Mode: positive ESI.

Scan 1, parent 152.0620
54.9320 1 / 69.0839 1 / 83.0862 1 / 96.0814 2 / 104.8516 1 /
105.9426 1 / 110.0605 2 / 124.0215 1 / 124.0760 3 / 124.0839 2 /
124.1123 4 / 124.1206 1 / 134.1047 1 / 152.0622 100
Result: No annotation. RT 477 s.

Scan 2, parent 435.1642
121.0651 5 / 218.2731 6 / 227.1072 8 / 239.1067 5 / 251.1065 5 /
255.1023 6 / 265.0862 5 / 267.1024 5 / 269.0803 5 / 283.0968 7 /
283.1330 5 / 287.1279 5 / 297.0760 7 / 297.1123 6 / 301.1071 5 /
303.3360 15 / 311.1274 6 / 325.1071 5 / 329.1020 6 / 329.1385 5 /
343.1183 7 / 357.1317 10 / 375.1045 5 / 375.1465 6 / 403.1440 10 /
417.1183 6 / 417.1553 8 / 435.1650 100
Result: Tentative composition C22H27O9+. Estimated probability 0.59. RT 477 s.
Peak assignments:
435.1650 precursor
417.1553 C22H25O8+ (loss of H2O)
343.1183 C19H19O6+ (loss of C3H8O3)
329.1385 C19H21O5+ (loss of C3H6O4)
329.1020 C18H17O6+ (loss of C4H10O3)
325.1071 C19H17O5+ (loss of C3H10O4)
311.1274 C19H19O4+ (loss of C3H8O5)
301.1071 C17H17O5+ (loss of C5H10O4)
297.1123 C18H17O4+ (loss of C4H10O5)
287.1279 C17H19O4+ (loss of C5H8O5)
283.1330 C18H19O3+ (loss of C4H8O6)
283.0968 C17H15O4+ (loss of C5H12O5)
269.0803 C16H13O4+ (loss of C6H14O5)
267.1024 C17H15O3+ (loss of C5H12O6)
255.1023 C16H15O3+ (loss of C6H12O6)
251.1065 C17H15O2+ (loss of C5H12O7)
239.1067 C16H15O2+ (loss of C6H12O7)
227.1072 C15H15O2+
121.0651 C8H9O+

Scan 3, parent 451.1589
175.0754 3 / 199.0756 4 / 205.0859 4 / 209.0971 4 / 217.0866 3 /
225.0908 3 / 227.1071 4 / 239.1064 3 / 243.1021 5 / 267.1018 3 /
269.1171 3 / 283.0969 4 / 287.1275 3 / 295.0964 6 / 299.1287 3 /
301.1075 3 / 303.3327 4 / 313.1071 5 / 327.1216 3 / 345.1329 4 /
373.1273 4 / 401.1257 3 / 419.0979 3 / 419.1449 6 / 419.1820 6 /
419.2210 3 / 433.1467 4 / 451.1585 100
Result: Tentative composition C22H27O10+. A better scan would help confirm this. Estimated probability 0.79. RT 477 s.
Peak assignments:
451.1585 precursor
345.1329 C19H21O6+ (loss of C3H6O4)
313.1071 C18H17O5+ (loss of C4H10O5)
301.1075 C17H17O5+ (loss of C5H10O5)
299.1287 C18H19O4+ (loss of C4H8O6)
287.1275 C17H19O4+ (loss of C5H8O6)
283.0969 C17H15O4+ (loss of C5H12O6)
269.1171 C17H17O3+ (loss of C5H10O7)
267.1018 C17H15O3+ (loss of C5H12O7)
243.1021 C15H15O3+
239.1064 C16H15O2+
227.1071 C15H15O2+
225.0908 C15H13O2+
217.0866 C13H13O3+
209.0971 C15H13O+
205.0859 C12H13O3+
199.0756 C13H11O2+
175.0754 C11H11O2+

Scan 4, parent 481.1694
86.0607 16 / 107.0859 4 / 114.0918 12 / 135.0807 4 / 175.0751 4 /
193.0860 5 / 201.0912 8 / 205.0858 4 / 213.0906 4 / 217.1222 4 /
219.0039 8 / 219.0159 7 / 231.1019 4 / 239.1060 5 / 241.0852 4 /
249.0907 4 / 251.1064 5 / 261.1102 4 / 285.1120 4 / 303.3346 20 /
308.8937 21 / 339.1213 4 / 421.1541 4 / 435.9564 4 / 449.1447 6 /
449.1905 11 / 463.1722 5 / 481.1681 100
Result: Mass differences fit CH4O to 449.1447. By mass alone: 135.0807 C9H11O+, 114.0918 C6H12NO+, 107.0859 C8H11+, 86.0607 C4H8NO+. RT 478 s.

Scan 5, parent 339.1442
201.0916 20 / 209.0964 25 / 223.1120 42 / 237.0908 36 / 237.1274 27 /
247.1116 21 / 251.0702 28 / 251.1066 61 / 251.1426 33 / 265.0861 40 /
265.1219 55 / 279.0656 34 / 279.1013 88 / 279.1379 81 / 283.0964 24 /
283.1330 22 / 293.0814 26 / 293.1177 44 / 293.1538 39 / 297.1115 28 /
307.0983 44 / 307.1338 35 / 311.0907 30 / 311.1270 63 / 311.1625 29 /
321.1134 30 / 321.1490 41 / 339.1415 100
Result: Ion formula C17H23O7+; adduct and structure open. This ion alone may not settle the call. RT 479 s.

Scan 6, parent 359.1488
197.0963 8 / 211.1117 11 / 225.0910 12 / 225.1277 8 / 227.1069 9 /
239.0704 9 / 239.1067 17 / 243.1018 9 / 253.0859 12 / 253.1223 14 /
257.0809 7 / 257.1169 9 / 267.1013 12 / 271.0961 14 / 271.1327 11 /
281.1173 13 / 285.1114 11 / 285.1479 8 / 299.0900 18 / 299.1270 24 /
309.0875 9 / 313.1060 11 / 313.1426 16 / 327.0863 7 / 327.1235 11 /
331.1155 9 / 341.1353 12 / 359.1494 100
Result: Ion formula C20H23O6+; adduct and structure open. Estimated probability 1.00. RT 479 s.
Peak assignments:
359.1494 precursor
327.1235 C19H19O5+ (loss of CH4O)
281.1173 C18H17O3+ (loss of C2H6O3)
271.1327 C17H19O3+ (loss of C3H4O3)
271.0961 C16H15O4+ (loss of C4H8O2)
267.1013 C17H15O3+ (loss of C3H8O3)
257.1169 C16H17O3+ (loss of C4H6O3)
257.0809 C15H13O4+ (loss of C5H10O2)
253.1223 C17H17O2+ (loss of C3H6O4)
253.0859 C16H13O3+ (loss of C4H10O3)
243.1018 C15H15O3+ (loss of C5H8O3)
239.1067 C16H15O2+ (loss of C4H8O4)
239.0704 C15H11O3+ (loss of C5H12O3)
227.1069 C15H15O2+ (loss of C5H8O4)
225.1277 C16H17O+ (loss of C4H6O5)
225.0910 C15H13O2+ (loss of C5H10O4)
211.1117 C15H15O+ (loss of C5H8O5)
197.0963 C14H13O+ (loss of C6H10O5)

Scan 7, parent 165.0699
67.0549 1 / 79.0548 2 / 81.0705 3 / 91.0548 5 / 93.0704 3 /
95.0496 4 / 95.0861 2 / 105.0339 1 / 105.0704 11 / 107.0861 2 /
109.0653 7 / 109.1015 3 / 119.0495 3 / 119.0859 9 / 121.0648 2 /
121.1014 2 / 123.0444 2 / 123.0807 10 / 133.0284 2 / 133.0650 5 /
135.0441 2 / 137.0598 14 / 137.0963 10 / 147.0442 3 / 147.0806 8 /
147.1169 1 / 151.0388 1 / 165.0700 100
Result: By mass alone: 91.0548 C7H7+. Often a marker: 91.0548 (benzyl or tropylium); isomers are possible. RT 480 s.

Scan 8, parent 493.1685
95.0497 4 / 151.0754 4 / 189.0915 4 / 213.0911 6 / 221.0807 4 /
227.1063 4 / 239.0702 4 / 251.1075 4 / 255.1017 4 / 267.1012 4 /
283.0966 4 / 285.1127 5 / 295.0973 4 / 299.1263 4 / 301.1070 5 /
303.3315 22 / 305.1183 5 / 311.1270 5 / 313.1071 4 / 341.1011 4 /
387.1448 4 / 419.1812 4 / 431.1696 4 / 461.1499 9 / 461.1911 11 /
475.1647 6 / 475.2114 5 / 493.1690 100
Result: Mass differences fit C6H12O6 to 313.1071. By mass alone: 95.0497 C6H7O+. RT 480 s.

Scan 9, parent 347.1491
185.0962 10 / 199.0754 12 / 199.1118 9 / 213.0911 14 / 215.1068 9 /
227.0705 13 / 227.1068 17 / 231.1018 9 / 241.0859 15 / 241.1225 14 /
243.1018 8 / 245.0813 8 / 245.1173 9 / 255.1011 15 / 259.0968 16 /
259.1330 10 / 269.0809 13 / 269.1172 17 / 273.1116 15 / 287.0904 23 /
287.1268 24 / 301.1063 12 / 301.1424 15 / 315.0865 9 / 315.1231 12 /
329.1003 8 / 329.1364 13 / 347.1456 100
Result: Mass differences fit CH4O to 315.1231, C5H8O4 to 215.1068, C6H10O5 to 185.0962. RT 481 s.

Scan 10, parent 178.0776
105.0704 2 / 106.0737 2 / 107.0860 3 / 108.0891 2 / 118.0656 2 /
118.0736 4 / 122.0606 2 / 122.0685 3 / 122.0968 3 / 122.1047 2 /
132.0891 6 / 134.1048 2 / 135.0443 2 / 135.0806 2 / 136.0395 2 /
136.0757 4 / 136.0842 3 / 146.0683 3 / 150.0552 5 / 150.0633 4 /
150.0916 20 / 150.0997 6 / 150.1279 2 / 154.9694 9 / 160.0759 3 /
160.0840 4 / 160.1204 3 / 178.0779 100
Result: No annotation. RT 481 s.

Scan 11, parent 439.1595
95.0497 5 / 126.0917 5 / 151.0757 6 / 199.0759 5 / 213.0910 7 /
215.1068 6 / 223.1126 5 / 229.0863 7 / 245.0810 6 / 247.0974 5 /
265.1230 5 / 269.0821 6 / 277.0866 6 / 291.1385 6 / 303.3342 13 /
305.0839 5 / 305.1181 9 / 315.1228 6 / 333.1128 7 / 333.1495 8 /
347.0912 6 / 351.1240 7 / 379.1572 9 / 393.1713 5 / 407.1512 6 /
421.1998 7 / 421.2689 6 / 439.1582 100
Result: Tentative composition C21H27O10+. This ion alone may not settle the call. Estimated probability 0.51. RT 482 s.
Peak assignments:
439.1582 precursor
315.1228 C18H19O5+ (loss of C3H8O5)
305.1181 C20H17O3+ (loss of CH10O7)
291.1385 C20H19O2+ (loss of CH8O8)
277.0866 C18H13O3+ (loss of C3H14O7)
265.1230 C18H17O2+ (loss of C3H10O8)
247.0974 C14H15O4+ (loss of C7H12O6)
245.0810 C14H13O4+ (loss of C7H14O6)
229.0863 C14H13O3+
223.1126 C16H15O+
215.1068 C14H15O2+
213.0910 C14H13O2+
199.0759 C13H11O2+
151.0757 C9H11O2+
95.0497 C6H7O+

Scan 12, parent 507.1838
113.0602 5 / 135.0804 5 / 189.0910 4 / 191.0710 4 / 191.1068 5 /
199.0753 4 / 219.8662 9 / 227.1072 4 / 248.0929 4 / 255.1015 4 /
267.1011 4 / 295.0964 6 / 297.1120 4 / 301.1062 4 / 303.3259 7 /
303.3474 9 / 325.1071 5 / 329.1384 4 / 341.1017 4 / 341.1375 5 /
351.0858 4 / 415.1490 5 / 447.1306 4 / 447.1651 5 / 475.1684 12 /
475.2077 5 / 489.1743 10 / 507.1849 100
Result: Tentative composition C23H32NaO11+. A better scan would help confirm this. Estimated probability 0.79. RT 482 s.
Peak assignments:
507.1849 precursor
489.1743 C23H30NaO10+ (loss of H2O)
351.0858 C20H15O6+ (loss of C3H17NaO5)
341.1375 C18H22NaO5+ (loss of C5H10O6)
341.1017 C17H18NaO6+ (loss of C6H14O5)
329.1384 C19H21O5+ (loss of C4H11NaO6)
301.1062 C15H18NaO5+
267.1011 C17H15O3+
255.1015 C16H15O3+
227.1072 C15H15O2+
199.0753 C13H11O2+
191.1068 C12H15O2+
191.0710 C11H11O3+
189.0910 C12H13O2+
135.0804 C9H11O+
113.0602 C6H9O2+

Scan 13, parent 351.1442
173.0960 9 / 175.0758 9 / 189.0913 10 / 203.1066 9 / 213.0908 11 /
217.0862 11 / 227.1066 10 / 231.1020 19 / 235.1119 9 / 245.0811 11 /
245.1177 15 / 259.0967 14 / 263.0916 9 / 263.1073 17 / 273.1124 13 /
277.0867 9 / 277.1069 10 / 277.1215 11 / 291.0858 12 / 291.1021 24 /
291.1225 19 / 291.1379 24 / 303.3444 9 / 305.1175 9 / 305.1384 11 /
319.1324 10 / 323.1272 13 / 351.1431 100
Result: Tentative composition C18H23O7+. Estimated probability 0.64. RT 482 s.
Peak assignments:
351.1431 precursor
305.1384 C17H21O5+ (loss of CH2O2)
291.1225 C16H19O5+ (loss of C2H4O2)
291.0858 C15H15O6+ (loss of C3H8O)
277.1069 C15H17O5+ (loss of C3H6O2)
273.1124 C16H17O4+ (loss of C2H6O3)
263.0916 C14H15O5+ (loss of C4H8O2)
259.0967 C15H15O4+ (loss of C3H8O3)
245.1177 C15H17O3+ (loss of C3H6O4)
245.0811 C14H13O4+ (loss of C4H10O3)
235.1119 C17H15O+ (loss of CH8O6)
231.1020 C14H15O3+ (loss of C4H8O4)
227.1066 C15H15O2+ (loss of C3H8O5)
217.0862 C13H13O3+ (loss of C5H10O4)
213.0908 C14H13O2+ (loss of C4H10O5)
203.1066 C13H15O2+ (loss of C5H8O5)
189.0913 C12H13O2+ (loss of C6H10O5)
175.0758 C11H11O2+ (loss of C7H12O5)
173.0960 C12H13O+ (loss of C6H10O6)

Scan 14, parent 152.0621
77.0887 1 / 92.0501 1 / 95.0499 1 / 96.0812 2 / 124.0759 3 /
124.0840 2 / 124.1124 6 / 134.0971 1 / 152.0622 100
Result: No confident match or formula. RT 483 s.

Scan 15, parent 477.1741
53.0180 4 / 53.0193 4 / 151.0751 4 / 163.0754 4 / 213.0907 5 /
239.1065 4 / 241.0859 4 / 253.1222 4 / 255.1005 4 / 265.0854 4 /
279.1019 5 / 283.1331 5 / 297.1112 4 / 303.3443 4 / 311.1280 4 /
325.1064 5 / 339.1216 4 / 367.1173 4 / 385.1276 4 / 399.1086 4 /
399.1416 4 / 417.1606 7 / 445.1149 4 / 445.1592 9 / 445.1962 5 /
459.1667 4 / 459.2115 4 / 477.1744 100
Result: Tentative composition C24H29O10+. A better scan would help confirm this. Estimated probability 0.76. RT 483 s.
Peak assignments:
477.1744 precursor
459.1667 C24H27O9+ (loss of H2O)
399.1086 C21H19O8+ (loss of C3H10O2)
385.1276 C21H21O7+ (loss of C3H8O3)
367.1173 C21H19O6+ (loss of C3H10O4)
325.1064 C19H17O5+ (loss of C5H12O5)
311.1280 C19H19O4+ (loss of C5H10O6)
283.1331 C18H19O3+ (loss of C6H10O7)
279.1019 C18H15O3+ (loss of C6H14O7)
265.0854 C17H13O3+
253.1222 C17H17O2+
241.0859 C15H13O3+
239.1065 C16H15O2+
213.0907 C14H13O2+
163.0754 C10H11O2+
151.0751 C9H11O2+

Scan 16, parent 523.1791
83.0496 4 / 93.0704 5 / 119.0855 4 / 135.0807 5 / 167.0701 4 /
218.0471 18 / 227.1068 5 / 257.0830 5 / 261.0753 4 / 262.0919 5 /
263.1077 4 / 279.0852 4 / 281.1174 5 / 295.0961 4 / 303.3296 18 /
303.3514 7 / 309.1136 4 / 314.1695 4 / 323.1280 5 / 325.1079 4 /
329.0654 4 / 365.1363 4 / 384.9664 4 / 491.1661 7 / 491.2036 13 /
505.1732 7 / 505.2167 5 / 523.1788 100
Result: By mass alone: 135.0807 C9H11O+, 119.0855 C9H11+, 93.0704 C7H9+, 83.0496 C5H7O+. RT 484 s.

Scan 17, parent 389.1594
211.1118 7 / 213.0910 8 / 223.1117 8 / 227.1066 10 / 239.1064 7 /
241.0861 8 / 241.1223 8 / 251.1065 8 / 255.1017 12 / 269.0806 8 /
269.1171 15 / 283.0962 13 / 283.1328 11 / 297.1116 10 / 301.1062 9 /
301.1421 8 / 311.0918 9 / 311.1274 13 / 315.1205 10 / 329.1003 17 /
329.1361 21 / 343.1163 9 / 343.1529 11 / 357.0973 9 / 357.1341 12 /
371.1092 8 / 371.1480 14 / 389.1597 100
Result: Ion formula C21H25O7+; adduct and structure open. Estimated probability 0.96. RT 484 s.
Chance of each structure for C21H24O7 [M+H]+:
0.04 annulin B, CCc1c(C)cc2c(c1O)C(=O)C1OC(C)(C(=O)OC)C(=O)C(C)(C)C1C2=O
0.04 C=C(C)C1Cc2oc(cc2C(=O)OC)C(=O)CC2C=C(C(=O)O2)C(OCC)C1
0.04 COC1=CCC2CC3OC(=O)CC4C(C=O)=C(OC)C(=O)C(C2(C)C1=O)C34C
0.03 COC1=CCC2CC3OC(=O)C=C4C(CO)=C(OC)C(=O)C(C2(C)C1=O)C43C
0.85 something else
Peak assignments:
389.1597 precursor
357.1341 C20H21O6+ (loss of CH4O)
311.1274 C19H19O4+ (loss of C2H6O3)
311.0918 C18H15O5+ (loss of C3H10O2)
297.1116 C18H17O4+ (loss of C3H8O3)
283.1328 C18H19O3+ (loss of C3H6O4)
283.0962 C17H15O4+ (loss of C4H10O3)
269.1171 C17H17O3+ (loss of C4H8O4)
269.0806 C16H13O4+ (loss of C5H12O3)
255.1017 C16H15O3+ (loss of C5H10O4)
251.1065 C17H15O2+ (loss of C4H10O5)
241.1223 C16H17O2+ (loss of C5H8O5)
241.0861 C15H13O3+ (loss of C6H12O4)
239.1064 C16H15O2+ (loss of C5H10O5)
227.1066 C15H15O2+ (loss of C6H10O5)
223.1117 C16H15O+ (loss of C5H10O6)
213.0910 C14H13O2+ (loss of C7H12O5)
211.1118 C15H15O+ (loss of C6H10O6)

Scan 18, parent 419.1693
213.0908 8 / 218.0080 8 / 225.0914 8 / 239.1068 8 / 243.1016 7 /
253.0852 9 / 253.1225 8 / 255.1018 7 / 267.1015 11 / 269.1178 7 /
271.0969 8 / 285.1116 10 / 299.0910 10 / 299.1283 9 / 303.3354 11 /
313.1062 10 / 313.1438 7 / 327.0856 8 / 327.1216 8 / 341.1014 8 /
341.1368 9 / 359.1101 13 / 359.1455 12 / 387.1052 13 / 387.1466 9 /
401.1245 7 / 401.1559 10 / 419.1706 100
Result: Ion formula C22H27O8+; adduct and structure open. A better scan would help confirm this. Estimated probability 0.95. RT 488 s.
Peak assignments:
419.1706 precursor
341.1014 C19H17O6+ (loss of C3H10O2)
313.1438 C19H21O4+ (loss of C3H6O4)
299.1283 C18H19O4+ (loss of C4H8O4)
299.0910 C17H15O5+ (loss of C5H12O3)
285.1116 C17H17O4+ (loss of C5H10O4)
271.0969 C16H15O4+ (loss of C6H12O4)
269.1178 C17H17O3+ (loss of C5H10O5)
267.1015 C17H15O3+ (loss of C5H12O5)
255.1018 C16H15O3+ (loss of C6H12O5)
253.1225 C17H17O2+ (loss of C5H10O6)
243.1016 C15H15O3+ (loss of C7H12O5)
239.1068 C16H15O2+ (loss of C6H12O6)
225.0914 C15H13O2+ (loss of C7H14O6)
213.0908 C14H13O2+

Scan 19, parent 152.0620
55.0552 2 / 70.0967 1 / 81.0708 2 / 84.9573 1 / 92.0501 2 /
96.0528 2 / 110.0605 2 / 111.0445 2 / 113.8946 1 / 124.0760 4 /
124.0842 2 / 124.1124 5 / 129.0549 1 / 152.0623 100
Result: Unassigned. RT 488 s.

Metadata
Listed for the study as a whole: Synechococcus, environmental samples
Mass spectrometer: Orbitrap QExactive HF
Preparation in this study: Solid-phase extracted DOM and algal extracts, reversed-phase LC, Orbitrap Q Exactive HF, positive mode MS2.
Material: mixture of algal extract and marine DOM
Project: DOM Interlab-LCMS 2021 - lab15
Tags: DOM, Interlab Study
